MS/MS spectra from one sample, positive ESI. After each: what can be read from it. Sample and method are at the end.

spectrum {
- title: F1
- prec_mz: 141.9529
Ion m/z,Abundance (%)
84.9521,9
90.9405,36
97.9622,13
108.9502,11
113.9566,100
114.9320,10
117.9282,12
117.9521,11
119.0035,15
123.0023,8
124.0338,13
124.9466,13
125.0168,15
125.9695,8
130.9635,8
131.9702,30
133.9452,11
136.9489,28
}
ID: Reads as inorganic or metal-containing ion. A better scan would help confirm this. Confidence 0.62. RT = 10.7 min

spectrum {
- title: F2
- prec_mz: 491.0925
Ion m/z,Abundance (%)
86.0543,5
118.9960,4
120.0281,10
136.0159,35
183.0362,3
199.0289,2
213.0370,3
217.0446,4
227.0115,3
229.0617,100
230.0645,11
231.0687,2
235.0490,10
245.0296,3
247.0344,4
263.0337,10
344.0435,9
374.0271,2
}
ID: Candidate ion formulas, none certain: C21H19N2O12+ 0.18. RT = 2.5 min

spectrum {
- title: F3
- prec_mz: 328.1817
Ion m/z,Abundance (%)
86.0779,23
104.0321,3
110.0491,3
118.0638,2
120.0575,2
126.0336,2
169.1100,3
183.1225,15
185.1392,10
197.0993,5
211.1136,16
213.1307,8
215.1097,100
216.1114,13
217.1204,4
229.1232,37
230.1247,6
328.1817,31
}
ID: Ion formula probably C19H23FN3O+. RT = 2.3 min

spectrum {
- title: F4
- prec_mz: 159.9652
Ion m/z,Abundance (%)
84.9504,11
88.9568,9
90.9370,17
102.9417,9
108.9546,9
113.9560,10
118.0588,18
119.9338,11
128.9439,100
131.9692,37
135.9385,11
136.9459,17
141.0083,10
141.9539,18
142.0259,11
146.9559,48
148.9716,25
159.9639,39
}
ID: Neutral losses: H2O to 141.9539, CO to 131.9692. RT = 10.8 min

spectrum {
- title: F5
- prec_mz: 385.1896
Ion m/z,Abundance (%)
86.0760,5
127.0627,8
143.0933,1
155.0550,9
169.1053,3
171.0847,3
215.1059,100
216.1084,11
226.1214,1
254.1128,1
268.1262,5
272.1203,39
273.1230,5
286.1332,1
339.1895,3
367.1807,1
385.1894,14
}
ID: Candidate ion formulas, none certain: C17H29N4O4S+ 0.09. RT = 2.3 min

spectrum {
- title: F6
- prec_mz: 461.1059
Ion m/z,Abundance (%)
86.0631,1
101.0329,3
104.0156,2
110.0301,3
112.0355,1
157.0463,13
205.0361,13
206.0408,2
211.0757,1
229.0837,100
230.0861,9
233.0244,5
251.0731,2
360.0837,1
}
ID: Candidate ion formulas, none certain: C25H16F3N4S+ 0.17. RT = 2.5 min

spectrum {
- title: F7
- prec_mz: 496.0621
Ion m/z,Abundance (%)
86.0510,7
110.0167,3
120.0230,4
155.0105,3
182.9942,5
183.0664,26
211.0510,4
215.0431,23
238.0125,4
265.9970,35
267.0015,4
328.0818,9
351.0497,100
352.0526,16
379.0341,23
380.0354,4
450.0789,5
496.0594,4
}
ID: Reads as metal adduct ion. Confidence 0.50. RT = 2.6 min

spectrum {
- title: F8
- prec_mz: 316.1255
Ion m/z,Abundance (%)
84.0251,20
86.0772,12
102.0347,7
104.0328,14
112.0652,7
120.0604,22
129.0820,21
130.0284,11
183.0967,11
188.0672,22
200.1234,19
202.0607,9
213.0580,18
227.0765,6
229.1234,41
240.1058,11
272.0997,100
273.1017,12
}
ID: Low-mass fragments fit 104.0328 C3H6NO3+, 102.0347 C7H4N+. RT = 2.3 min

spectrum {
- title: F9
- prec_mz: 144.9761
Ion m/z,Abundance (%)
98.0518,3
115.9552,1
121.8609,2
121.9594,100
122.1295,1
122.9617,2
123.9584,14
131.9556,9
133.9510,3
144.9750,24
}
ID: Reads as inorganic or metal-containing ion. Confidence 0.80. RT = 9.7 min

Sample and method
Organism listed for the study: Homo sapiens
Acquired on: maXis
Preparation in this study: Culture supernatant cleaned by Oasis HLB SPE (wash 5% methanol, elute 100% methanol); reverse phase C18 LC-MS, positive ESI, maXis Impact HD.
Sample metadata: extract: SPE, 100% methanol elution; material: culture supernatant; method: C18 reverse phase, positive ESI, maXis Impact HD; strain: Aggregatibacter aphrophilus F0387; medium: tryptic soy broth; setting: aerobic
Title: HMP cultures full set
Tags: bacteria, cultures, gut
